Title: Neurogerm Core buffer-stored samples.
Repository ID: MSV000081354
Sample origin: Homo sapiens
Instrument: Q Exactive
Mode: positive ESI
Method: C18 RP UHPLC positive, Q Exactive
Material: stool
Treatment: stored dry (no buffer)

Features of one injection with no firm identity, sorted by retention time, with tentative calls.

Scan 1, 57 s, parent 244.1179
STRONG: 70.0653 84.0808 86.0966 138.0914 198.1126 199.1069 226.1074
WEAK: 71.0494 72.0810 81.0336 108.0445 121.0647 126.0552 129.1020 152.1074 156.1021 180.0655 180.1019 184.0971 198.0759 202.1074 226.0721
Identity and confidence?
Likely formula C11H17NO5 ([M+H]+, ion C11H18NO5+). Class: Carboxylic acids and derivatives. (p = 0.90).
Candidates for C11H17NO5 [M+H]+, with the chance of each: CC(C)C(NC(=O)CC=CCC(=O)O)C(=O)O (in silico), p=0.11; something else, p=0.89
Fragment ions: 226.1074 C11H16NO4+ (H2O lost); 202.1074 C9H16NO4+ (C2H2O lost); 198.1126 C10H16NO3+ (CH2O2 lost); 198.0759 C9H12NO4+ (C2H6O lost); 184.0971 C9H14NO3+ (C2H4O2 lost); 180.1019 C10H14NO2+ (CH2O2 + H2O lost); 180.0655 C9H10NO3+ (C2H8O2 lost); 156.1021 C8H14NO2+ (C3H4O3 lost); 152.1074 C9H14NO+ (C2H4O4 lost); 138.0914 C8H12NO+; 126.0552 C6H8NO2+; 121.0647 C8H9O+; 108.0445 C6H6NO+; 86.0966 C5H12N+; 84.0808 C5H10N+; 81.0336 C5H5O+; 72.0810 C4H10N+; 71.0494 C4H7O+; 70.0653 C4H8N+

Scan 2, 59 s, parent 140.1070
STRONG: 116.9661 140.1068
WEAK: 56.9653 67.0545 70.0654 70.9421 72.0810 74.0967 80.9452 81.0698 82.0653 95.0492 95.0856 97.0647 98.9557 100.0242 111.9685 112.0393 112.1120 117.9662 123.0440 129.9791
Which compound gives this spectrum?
Ion formula probably C8H14NO+.

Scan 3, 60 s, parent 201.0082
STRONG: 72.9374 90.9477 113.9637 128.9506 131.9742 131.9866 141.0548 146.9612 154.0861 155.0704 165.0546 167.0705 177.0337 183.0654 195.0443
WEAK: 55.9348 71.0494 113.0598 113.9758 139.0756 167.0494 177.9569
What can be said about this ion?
Reads as iron adduct ion (FeC7H10N2Na+). (p = 0.96)

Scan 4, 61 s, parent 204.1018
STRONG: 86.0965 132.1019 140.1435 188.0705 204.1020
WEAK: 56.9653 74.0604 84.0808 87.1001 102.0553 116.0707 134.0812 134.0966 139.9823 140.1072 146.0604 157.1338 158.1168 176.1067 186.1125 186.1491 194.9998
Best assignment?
Ion formula probably C12H14NO2+.

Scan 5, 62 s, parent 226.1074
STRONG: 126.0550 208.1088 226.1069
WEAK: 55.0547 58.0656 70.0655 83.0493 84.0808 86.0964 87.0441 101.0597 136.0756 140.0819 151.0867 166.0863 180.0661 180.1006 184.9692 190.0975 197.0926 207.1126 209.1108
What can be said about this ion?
Ion formula probably C11H16NO4+.

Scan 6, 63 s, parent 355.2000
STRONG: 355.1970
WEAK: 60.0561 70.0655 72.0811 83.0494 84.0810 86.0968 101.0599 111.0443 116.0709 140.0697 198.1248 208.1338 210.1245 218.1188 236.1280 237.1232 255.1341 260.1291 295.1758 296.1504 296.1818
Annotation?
By mass alone: 116.0709 C5H10NO2+, 111.0443 C6H7O2+, 101.0599 C5H9O2+, 86.0968 C5H12N+, 84.0810 C5H10N+, 83.0494 C5H7O+, 72.0811 C4H10N+, 70.0655 C4H8N+.

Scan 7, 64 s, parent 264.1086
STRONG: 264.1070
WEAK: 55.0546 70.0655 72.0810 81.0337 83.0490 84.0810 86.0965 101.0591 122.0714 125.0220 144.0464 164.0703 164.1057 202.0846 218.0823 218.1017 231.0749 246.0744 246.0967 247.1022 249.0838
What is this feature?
By mass alone: 86.0965 C5H12N+, 84.0810 C5H10N+, 81.0337 C5H5O+, 72.0810 C4H10N+, 70.0655 C4H8N+, 55.0546 C4H7+.

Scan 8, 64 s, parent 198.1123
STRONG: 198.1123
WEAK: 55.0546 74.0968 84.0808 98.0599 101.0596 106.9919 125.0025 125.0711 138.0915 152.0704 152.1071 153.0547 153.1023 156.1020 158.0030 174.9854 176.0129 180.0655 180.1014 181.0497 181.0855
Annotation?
Composition C10H16NO3+; not identified further. (p = 0.93).
Fragment ions: 198.1123 precursor; 181.0855 C10H13O3+ (NH3 lost); 180.1014 C10H14NO2+ (H2O lost); 156.1020 C8H14NO2+ (C2H2O lost); 153.0547 C8H9O3+ (C2H7N lost); 152.1071 C9H14NO+ (CH2O2 lost); 152.0704 C8H10NO2+ (C2H6O lost); 138.0915 C8H12NO+ (C2H4O2 lost); 101.0596 C5H9O2+ (C5H7NO lost); 98.0599 C5H8NO+; 84.0808 C5H10N+; 74.0968 C4H12N+; 55.0546 C4H7+

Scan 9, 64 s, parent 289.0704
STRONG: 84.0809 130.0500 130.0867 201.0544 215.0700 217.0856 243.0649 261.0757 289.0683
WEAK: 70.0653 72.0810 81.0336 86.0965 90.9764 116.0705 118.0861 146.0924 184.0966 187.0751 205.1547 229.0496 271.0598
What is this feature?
Losses from the precursor: CO to 261.0757, CH2O2 to 243.0649, C2H4O2 to 229.0496, C2H2O3 to 215.0700. By mass alone: 130.0867 C6H12NO2+, 130.0500 C5H8NO3+, 118.0861 C5H12NO2+, 116.0705 C5H10NO2+, 86.0965 C5H12N+, 84.0809 C5H10N+, 81.0336 C5H5O+, 72.0810 C4H10N+, 70.0653 C4H8N+.

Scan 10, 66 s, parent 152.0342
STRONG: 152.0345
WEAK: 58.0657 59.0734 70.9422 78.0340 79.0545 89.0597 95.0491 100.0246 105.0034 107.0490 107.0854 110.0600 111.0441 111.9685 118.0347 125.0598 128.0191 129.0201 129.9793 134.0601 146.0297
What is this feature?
Losses from the precursor: C2H2O3 to 78.0340. By mass alone: 89.0597 C4H9O2+, 78.0340 C5H4N+.

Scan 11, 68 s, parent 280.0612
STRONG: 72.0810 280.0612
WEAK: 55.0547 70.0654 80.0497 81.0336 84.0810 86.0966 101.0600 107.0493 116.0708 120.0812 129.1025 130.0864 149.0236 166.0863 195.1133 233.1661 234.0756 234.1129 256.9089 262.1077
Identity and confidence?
By mass alone: 130.0864 C6H12NO2+, 129.1025 C6H13N2O+, 116.0708 C5H10NO2+, 101.0600 C5H9O2+, 86.0966 C5H12N+, 84.0810 C5H10N+, 81.0336 C5H5O+, 80.0497 C5H6N+, 72.0810 C4H10N+, 70.0654 C4H8N+, 55.0547 C4H7+. Ranked ion formulas (unconfirmed): C10H16Cl2N3O2+ (79% of fragment height).

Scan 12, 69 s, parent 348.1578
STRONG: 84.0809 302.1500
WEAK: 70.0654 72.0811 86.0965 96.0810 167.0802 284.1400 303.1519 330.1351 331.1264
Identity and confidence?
By mass alone: 96.0810 C6H10N+, 86.0965 C5H12N+, 84.0809 C5H10N+, 72.0811 C4H10N+, 70.0654 C4H8N+.

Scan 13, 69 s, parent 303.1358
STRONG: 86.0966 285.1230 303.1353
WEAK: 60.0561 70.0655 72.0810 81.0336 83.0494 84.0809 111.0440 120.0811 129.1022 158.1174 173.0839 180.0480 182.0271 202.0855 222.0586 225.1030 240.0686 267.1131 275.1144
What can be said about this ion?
By mass alone: 120.0811 C8H10N+, 86.0966 C5H12N+, 84.0809 C5H10N+, 83.0494 C5H7O+, 81.0336 C5H5O+, 72.0810 C4H10N+, 70.0655 C4H8N+.

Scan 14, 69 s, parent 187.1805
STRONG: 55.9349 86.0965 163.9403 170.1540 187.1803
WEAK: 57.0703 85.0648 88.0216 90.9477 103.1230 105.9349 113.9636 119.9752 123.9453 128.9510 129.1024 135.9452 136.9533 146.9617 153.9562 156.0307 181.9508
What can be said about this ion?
Likely formula C10H22N2O ([M+H]+, ion C10H23N2O+).

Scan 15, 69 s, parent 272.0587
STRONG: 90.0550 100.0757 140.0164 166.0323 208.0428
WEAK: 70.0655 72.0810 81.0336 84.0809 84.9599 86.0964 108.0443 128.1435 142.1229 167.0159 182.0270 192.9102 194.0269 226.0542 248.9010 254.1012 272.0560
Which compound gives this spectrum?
Likely formula C11H13NO5S ([M+H]+, ion C11H14NO5S+). (p = 0.80).
Fragment ions: 272.0560 precursor; 226.0542 C10H12NO3S+ (CH2O2 lost); 208.0428 C10H10NO2S+ (CH2O2 + H2O lost); 194.0269 C9H8NO2S+ (C2H6O3 lost); 182.0270 C8H8NO2S+ (C3H6O3 lost); 167.0159 C8H7O2S+; 166.0323 C8H8NOS+; 140.0164 C6H6NOS+; 108.0443 C6H6NO+; 100.0757 C5H10NO+; 90.0550 C3H8NO2+; 84.0809 C5H10N+; 81.0336 C5H5O+; 72.0810 C4H10N+; 70.0655 C4H8N+

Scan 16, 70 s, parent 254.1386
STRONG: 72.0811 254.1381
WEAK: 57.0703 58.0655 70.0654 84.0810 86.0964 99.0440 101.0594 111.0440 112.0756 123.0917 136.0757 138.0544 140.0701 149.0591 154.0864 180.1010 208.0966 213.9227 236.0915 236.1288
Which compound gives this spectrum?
Likely formula C13H19NO4 ([M+H]+, ion C13H20NO4+). (p = 0.76).
Fragment ions: 254.1381 precursor; 236.1288 C13H18NO3+ (H2O lost); 208.0966 C11H14NO3+ (C2H6O lost); 149.0591 C9H9O2+; 140.0701 C7H10NO2+; 136.0757 C8H10NO+; 112.0756 C6H10NO+; 101.0594 C5H9O2+; 99.0440 C5H7O2+; 86.0964 C5H12N+; 84.0810 C5H10N+; 72.0811 C4H10N+; 70.0654 C4H8N+; 58.0655 C3H8N+; 57.0703 C4H9+

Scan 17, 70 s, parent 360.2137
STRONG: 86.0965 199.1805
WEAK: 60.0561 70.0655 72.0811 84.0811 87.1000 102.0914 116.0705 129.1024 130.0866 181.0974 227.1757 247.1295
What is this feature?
Likely formula C16H29N3O6 ([M+H]+, ion C16H30N3O6+). (p = 0.97).
Candidates for C16H29N3O6 [M+H]+, with the chance of each: Ile-Ile-Asp, CCC(C)C(N)C(=O)NC(C(=O)NC(CC(=O)O)C(=O)O)C(C)CC, p=0.11; Ile-Leu-Asp, CCC(C)C(N)C(=O)NC(CC(C)C)C(=O)NC(CC(=O)O)C(=O)O, p=0.09; Leu-Ile-Asp, CCC(C)C(NC(=O)C(N)CC(C)C)C(=O)NC(CC(=O)O)C(=O)O, p=0.08; Leu-Leu-Asp, CC(C)CC(N)C(=O)NC(CC(C)C)C(=O)NC(CC(=O)O)C(=O)O, p=0.06; something else, p=0.66
Fragment ions: 247.1295 C10H19N2O5+; 227.1757 C12H23N2O2+; 199.1805 C11H23N2O+; 181.0974 C9H13N2O2+; 129.1024 C6H13N2O+; 116.0705 C5H10NO2+; 102.0914 C5H12NO+; 86.0965 C5H12N+; 84.0811 C5H10N+; 72.0811 C4H10N+

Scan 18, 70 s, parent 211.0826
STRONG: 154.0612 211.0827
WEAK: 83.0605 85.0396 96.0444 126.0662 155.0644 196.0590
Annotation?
[M+H]+ of C8H10N4O3, probably 1,3,7-trimethyluric acid, Cn1c(=O)c2c(nc(O)n2C)n(C)c1=O. Class: Imidazopyrimidines. (p = 0.84).
Candidates for C8H10N4O3 [M+H]+, with the chance of each: 1,3,7-trimethyluric acid, Cn1c(=O)c2c(nc(O)n2C)n(C)c1=O, p=0.84; 1,7,9-trimethyl-3H-purine-2,6,8-trione, Cn1c(=O)[nH]c2c(c1=O)n(C)c(=O)n2C, p=0.04; something else, p=0.12
Fragment ions: 211.0827 precursor; 154.0612 C6H8N3O2+ (C2H3NO lost); 126.0662 C5H8N3O+ (C3H3NO2 lost); 96.0444 C5H6NO+; 83.0605 C4H7N2+

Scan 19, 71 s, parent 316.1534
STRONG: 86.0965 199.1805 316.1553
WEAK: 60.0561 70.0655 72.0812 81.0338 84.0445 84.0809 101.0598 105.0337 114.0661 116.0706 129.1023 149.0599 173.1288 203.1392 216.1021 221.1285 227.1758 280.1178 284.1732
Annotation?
By mass alone: 116.0706 C5H10NO2+, 101.0598 C5H9O2+, 86.0965 C5H12N+, 84.0809 C5H10N+, 84.0445 C4H6NO+, 72.0812 C4H10N+, 70.0655 C4H8N+.

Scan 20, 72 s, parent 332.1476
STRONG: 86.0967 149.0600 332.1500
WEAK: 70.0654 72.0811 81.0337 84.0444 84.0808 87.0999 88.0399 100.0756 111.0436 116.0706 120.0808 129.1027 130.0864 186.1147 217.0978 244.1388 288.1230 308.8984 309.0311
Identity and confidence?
By mass alone: 130.0864 C6H12NO2+, 129.1027 C6H13N2O+, 120.0808 C8H10N+, 116.0706 C5H10NO2+, 88.0399 C3H6NO2+, 86.0967 C5H12N+, 84.0808 C5H10N+, 84.0444 C4H6NO+, 81.0337 C5H5O+, 72.0811 C4H10N+, 70.0654 C4H8N+. Ranked ion formulas (unconfirmed): C18H22NO5+ (76% of fragment height).

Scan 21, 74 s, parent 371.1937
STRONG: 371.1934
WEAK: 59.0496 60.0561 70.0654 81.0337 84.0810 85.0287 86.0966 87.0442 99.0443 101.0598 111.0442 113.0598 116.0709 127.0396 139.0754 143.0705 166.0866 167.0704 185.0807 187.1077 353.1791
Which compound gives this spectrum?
By mass alone: 143.0705 C7H11O3+, 127.0396 C6H7O3+, 116.0709 C5H10NO2+, 113.0598 C6H9O2+, 111.0442 C6H7O2+, 87.0442 C4H7O2+, 86.0966 C5H12N+, 85.0287 C4H5O2+, 84.0810 C5H10N+, 81.0337 C5H5O+, 70.0654 C4H8N+, 59.0496 C3H7O+.

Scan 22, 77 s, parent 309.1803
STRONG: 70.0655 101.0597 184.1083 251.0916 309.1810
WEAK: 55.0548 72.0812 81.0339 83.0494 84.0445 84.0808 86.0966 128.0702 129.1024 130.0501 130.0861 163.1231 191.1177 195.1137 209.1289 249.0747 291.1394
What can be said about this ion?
Ion formula probably C16H25N2O4+. This spectrum alone may not be enough to confirm it. (p = 0.56).
Candidates for C16H24N2O4 [M+H]+, with the chance of each: CC(=O)NC(C(=O)NC(CO)Cc1ccc(O)cc1)C(C)C (in silico), p=0.10; something else, p=0.90
Fragment ions: 309.1810 precursor; 209.1289 C11H17N2O2+; 195.1137 C10H15N2O2+; 191.1177 C11H15N2O+; 163.1231 C10H15N2+; 130.0861 C6H12NO2+; 130.0501 C5H8NO3+; 129.1024 C6H13N2O+; 128.0702 C6H10NO2+; 101.0597 C5H9O2+; 86.0966 C5H12N+; 84.0808 C5H10N+; 84.0445 C4H6NO+; 83.0494 C5H7O+; 81.0339 C5H5O+; 72.0812 C4H10N+; 70.0655 C4H8N+; 55.0548 C4H7+
